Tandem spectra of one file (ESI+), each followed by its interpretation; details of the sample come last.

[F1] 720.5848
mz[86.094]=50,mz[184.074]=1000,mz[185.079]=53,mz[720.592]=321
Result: Tentatively the lipid PC O-32:0 (C40H82NO7P, [M+H]+). A better scan would help confirm this. Estimated probability 0.64. Elutes at 6.0 min.

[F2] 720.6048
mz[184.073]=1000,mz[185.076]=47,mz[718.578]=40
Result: Probably SM 35:0;O2, C40H83N2O6P, as [M+H]+. The selected precursor is its M+1 isotope peak. Estimated probability 0.89. Elutes at 6.2 min.

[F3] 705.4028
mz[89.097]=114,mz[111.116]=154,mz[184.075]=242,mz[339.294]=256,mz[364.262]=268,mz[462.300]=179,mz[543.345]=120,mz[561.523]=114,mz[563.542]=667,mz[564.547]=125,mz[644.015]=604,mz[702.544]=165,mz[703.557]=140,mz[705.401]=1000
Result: By mass alone: 111.116 C8H15+, 89.097 C5H13O+. No confident formula. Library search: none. Elutes at 6.2 min.

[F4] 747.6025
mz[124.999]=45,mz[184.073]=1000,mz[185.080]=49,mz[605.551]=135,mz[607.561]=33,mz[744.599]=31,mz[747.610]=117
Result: Best ion formula, uncertain: C41H84N2O7P+. Another ion of the same compound would help confirm this. Estimated probability 0.60. Elutes at 6.2 min.

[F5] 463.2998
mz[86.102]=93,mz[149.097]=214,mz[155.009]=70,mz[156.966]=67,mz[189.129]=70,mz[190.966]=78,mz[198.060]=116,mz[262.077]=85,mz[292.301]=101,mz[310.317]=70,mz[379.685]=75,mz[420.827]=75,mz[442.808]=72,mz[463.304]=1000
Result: By mass alone: 149.097 C10H13O+. No confident formula. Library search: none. Elutes at 6.3 min.

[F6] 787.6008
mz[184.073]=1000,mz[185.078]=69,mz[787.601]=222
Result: Best ion formula, uncertain: C44H85NO8P+. Class: Glycerophospholipids. The selected precursor is its M+1 isotope peak. Estimated probability 0.81. Elutes at 6.5 min.

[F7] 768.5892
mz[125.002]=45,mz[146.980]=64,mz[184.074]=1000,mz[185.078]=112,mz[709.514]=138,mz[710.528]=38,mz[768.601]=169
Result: Losses from the precursor: C3H9N to 709.514. Probably PC O-36:4, C44H82NO7P, as [M+H]+. A better scan would help confirm this. Estimated probability 0.74. Elutes at 6.8 min.

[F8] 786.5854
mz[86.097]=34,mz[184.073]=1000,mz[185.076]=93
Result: Best ion formula, uncertain: C44H83NO8P+. The selected precursor is its M+2 isotope peak. Estimated probability 0.51. Elutes at 6.9 min.

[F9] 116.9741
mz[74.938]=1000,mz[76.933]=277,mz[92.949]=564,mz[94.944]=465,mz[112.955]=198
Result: Reads as inorganic or metal-containing ion. Estimated probability 0.80. Elutes at 8.1 min.

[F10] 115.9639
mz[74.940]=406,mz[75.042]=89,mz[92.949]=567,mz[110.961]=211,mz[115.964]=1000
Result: Reads as inorganic or metal-containing ion. Estimated probability 0.80. Elutes at 8.7 min.

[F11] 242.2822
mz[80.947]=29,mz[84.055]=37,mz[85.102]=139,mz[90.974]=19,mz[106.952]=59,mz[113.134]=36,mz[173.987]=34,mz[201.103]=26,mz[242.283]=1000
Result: Best ion formula, uncertain: C16H36N+. A better scan would help confirm this. Elutes at 10.5 min.

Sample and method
Sample origin: Homo sapiens
Acquired on: impact
Sample metadata: clinical group: healthy; material: feces; time: day 24; extract: ethanol-water (9:1); method: C18 reverse phase, ESI positive, Maxis Impact HD
Data set: Malawi Legume Study
Repository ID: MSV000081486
